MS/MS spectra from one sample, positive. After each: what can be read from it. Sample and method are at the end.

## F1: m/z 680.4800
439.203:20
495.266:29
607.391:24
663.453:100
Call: Likely Tris(2,4-di-tert-butylphenyl)phosphate, CC(C)(C)c1ccc(OP(=O)(Oc2ccc(C(C)(C)C)cc2C(C)(C)C)Oc2ccc(C(C)(C)C)cc2C(C)(C)C)c(C(C)(C)C)c1 (C42H63O4P, [M+NH4]+). Estimated probability 0.72.
Peak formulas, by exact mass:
  663.453 C42H64O4P+ loss of NH3
  607.391 C38H56O4P+ loss of C4H11N
  495.266 C30H40O4P+
  439.203 C26H32O4P+
Possible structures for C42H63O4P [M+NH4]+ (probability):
  0.72 Tris(2,4-di-tert-butylphenyl)phosphate, CC(C)(C)c1ccc(OP(=O)(Oc2ccc(C(C)(C)C)cc2C(C)(C)C)Oc2ccc(C(C)(C)C)cc2C(C)(C)C)c(C(C)(C)C)c1
  0.28 not listed

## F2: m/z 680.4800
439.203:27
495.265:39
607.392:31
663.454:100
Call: Likely Tris(2,4-di-tert-butylphenyl)phosphate, CC(C)(C)c1ccc(OP(=O)(Oc2ccc(C(C)(C)C)cc2C(C)(C)C)Oc2ccc(C(C)(C)C)cc2C(C)(C)C)c(C(C)(C)C)c1 (C42H63O4P, [M+NH4]+). Estimated probability 0.72.
Peak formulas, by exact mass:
  663.454 C42H64O4P+ loss of NH3
  607.392 C38H56O4P+ loss of C4H11N
  495.265 C30H40O4P+
  439.203 C26H32O4P+
Possible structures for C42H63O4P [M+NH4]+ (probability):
  0.72 Tris(2,4-di-tert-butylphenyl)phosphate, CC(C)(C)c1ccc(OP(=O)(Oc2ccc(C(C)(C)C)cc2C(C)(C)C)Oc2ccc(C(C)(C)C)cc2C(C)(C)C)c(C(C)(C)C)c1
  0.28 not listed

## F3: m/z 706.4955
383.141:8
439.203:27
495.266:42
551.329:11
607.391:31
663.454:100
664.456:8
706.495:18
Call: Tentative formulas, best first: C44H69NO4P+ (score 0.12, explains 92%). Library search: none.

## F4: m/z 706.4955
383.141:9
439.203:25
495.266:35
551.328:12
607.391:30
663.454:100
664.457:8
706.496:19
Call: Tentative formulas, best first: C44H69NO4P+ (score 0.12, explains 92%). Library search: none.

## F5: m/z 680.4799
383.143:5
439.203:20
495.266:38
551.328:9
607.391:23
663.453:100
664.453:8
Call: Likely Tris(2,4-di-tert-butylphenyl)phosphate, CC(C)(C)c1ccc(OP(=O)(Oc2ccc(C(C)(C)C)cc2C(C)(C)C)Oc2ccc(C(C)(C)C)cc2C(C)(C)C)c(C(C)(C)C)c1 (C42H63O4P, [M+NH4]+). Class: Organic phosphoric acids and derivatives. Estimated probability 0.82.
Peak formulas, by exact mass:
  663.453 C42H64O4P+ loss of NH3
  607.391 C38H56O4P+ loss of C4H11N
  551.328 C34H48O4P+
  495.266 C30H40O4P+
  439.203 C26H32O4P+
Possible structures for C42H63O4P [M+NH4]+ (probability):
  0.82 Tris(2,4-di-tert-butylphenyl)phosphate, CC(C)(C)c1ccc(OP(=O)(Oc2ccc(C(C)(C)C)cc2C(C)(C)C)Oc2ccc(C(C)(C)C)cc2C(C)(C)C)c(C(C)(C)C)c1
  0.18 not listed

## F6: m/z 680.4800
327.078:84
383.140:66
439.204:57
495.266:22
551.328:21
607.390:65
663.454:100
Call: Tentative composition C42H67NO4P+. Estimated probability 0.50.
Peak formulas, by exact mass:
  663.454 C42H64O4P+ loss of NH3
  607.390 C38H56O4P+ loss of C4H11N
  551.328 C34H48O4P+
  495.266 C30H40O4P+
  439.204 C26H32O4P+
  327.078 C18H16O4P+
Possible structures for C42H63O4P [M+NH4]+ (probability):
  0.19 Tris(2,4-di-tert-butylphenyl)phosphate, CC(C)(C)c1ccc(OP(=O)(Oc2ccc(C(C)(C)C)cc2C(C)(C)C)Oc2ccc(C(C)(C)C)cc2C(C)(C)C)c(C(C)(C)C)c1
  0.04 tris[4-(2,4,4-trimethylpentan-2-yl)phenyl] phosphate, CC(C)(C)CC(C)(C)c1ccc(OP(=O)(Oc2ccc(C(C)(C)CC(C)(C)C)cc2)Oc2ccc(C(C)(C)CC(C)(C)C)cc2)cc1
  0.03 tris(3,5-ditert-butylphenyl) phosphate, CC(C)(C)c1cc(OP(=O)(Oc2cc(C(C)(C)C)cc(C(C)(C)C)c2)Oc2cc(C(C)(C)C)cc(C(C)(C)C)c2)cc(C(C)(C)C)c1
  0.74 not listed

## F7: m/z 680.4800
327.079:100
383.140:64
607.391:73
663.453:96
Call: Tentatively Tris(2,4-di-tert-butylphenyl)phosphate, CC(C)(C)c1ccc(OP(=O)(Oc2ccc(C(C)(C)C)cc2C(C)(C)C)Oc2ccc(C(C)(C)C)cc2C(C)(C)C)c(C(C)(C)C)c1 (C42H63O4P, [M+NH4]+). Estimated probability 0.52.
Peak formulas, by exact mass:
  663.453 C42H64O4P+ loss of NH3
  607.391 C38H56O4P+ loss of C4H11N
  383.140 C22H24O4P+
  327.079 C18H16O4P+
Possible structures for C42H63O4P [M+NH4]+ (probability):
  0.52 Tris(2,4-di-tert-butylphenyl)phosphate, CC(C)(C)c1ccc(OP(=O)(Oc2ccc(C(C)(C)C)cc2C(C)(C)C)Oc2ccc(C(C)(C)C)cc2C(C)(C)C)c(C(C)(C)C)c1
  0.48 not listed

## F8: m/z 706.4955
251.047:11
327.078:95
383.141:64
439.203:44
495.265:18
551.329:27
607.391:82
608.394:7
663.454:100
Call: Tentative formulas, best first: C44H69NO4P+ (score 0.15, explains 95%). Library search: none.

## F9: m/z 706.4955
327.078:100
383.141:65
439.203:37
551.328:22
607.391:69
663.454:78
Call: Tentative formulas, best first: C44H69NO4P+ (score 0.17, explains 100%). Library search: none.

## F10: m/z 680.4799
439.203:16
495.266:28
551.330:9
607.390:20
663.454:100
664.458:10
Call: Likely Tris(2,4-di-tert-butylphenyl)phosphate, CC(C)(C)c1ccc(OP(=O)(Oc2ccc(C(C)(C)C)cc2C(C)(C)C)Oc2ccc(C(C)(C)C)cc2C(C)(C)C)c(C(C)(C)C)c1 (C42H63O4P, [M+NH4]+). Estimated probability 0.73.
Peak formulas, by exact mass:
  663.454 C42H64O4P+ loss of NH3
  607.390 C38H56O4P+ loss of C4H11N
  551.330 C34H48O4P+
  495.266 C30H40O4P+
  439.203 C26H32O4P+
Possible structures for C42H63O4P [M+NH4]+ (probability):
  0.73 Tris(2,4-di-tert-butylphenyl)phosphate, CC(C)(C)c1ccc(OP(=O)(Oc2ccc(C(C)(C)C)cc2C(C)(C)C)Oc2ccc(C(C)(C)C)cc2C(C)(C)C)c(C(C)(C)C)c1
  0.04 tris(3,5-ditert-butylphenyl) phosphate, CC(C)(C)c1cc(OP(=O)(Oc2cc(C(C)(C)C)cc(C(C)(C)C)c2)Oc2cc(C(C)(C)C)cc(C(C)(C)C)c2)cc(C(C)(C)C)c1
  0.23 not listed

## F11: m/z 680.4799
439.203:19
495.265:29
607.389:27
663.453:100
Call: Likely Tris(2,4-di-tert-butylphenyl)phosphate, CC(C)(C)c1ccc(OP(=O)(Oc2ccc(C(C)(C)C)cc2C(C)(C)C)Oc2ccc(C(C)(C)C)cc2C(C)(C)C)c(C(C)(C)C)c1 (C42H63O4P, [M+NH4]+). Class: Organic phosphoric acids and derivatives. Estimated probability 0.72.
Peak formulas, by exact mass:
  663.453 C42H64O4P+ loss of NH3
  495.265 C30H40O4P+
  439.203 C26H32O4P+
Possible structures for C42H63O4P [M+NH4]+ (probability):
  0.72 Tris(2,4-di-tert-butylphenyl)phosphate, CC(C)(C)c1ccc(OP(=O)(Oc2ccc(C(C)(C)C)cc2C(C)(C)C)Oc2ccc(C(C)(C)C)cc2C(C)(C)C)c(C(C)(C)C)c1
  0.28 not listed

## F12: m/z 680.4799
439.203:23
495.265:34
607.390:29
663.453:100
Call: Likely Tris(2,4-di-tert-butylphenyl)phosphate, CC(C)(C)c1ccc(OP(=O)(Oc2ccc(C(C)(C)C)cc2C(C)(C)C)Oc2ccc(C(C)(C)C)cc2C(C)(C)C)c(C(C)(C)C)c1 (C42H63O4P, [M+NH4]+). Estimated probability 0.72.
Peak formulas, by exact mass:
  663.453 C42H64O4P+ loss of NH3
  607.390 C38H56O4P+ loss of C4H11N
  495.265 C30H40O4P+
  439.203 C26H32O4P+
Possible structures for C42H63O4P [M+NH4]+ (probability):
  0.72 Tris(2,4-di-tert-butylphenyl)phosphate, CC(C)(C)c1ccc(OP(=O)(Oc2ccc(C(C)(C)C)cc2C(C)(C)C)Oc2ccc(C(C)(C)C)cc2C(C)(C)C)c(C(C)(C)C)c1
  0.28 not listed

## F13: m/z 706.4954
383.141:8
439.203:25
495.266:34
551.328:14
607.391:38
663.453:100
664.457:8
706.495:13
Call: Tentative formulas, best first: C44H69NO4P+ (score 0.15, explains 92%). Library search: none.

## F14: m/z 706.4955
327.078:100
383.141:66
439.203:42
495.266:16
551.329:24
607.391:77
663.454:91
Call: Tentative formulas, best first: C44H69NO4P+ (score 0.16, explains 100%). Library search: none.

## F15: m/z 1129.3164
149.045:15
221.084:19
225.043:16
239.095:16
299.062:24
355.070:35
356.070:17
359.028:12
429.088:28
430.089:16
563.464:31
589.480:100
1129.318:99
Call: Likely siloxane background ion. Estimated probability 0.95.

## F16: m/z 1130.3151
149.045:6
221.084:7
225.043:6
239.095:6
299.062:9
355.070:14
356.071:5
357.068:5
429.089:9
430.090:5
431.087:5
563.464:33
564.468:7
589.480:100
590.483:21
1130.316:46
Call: Likely siloxane background ion. A better scan would help confirm this. Estimated probability 0.93.
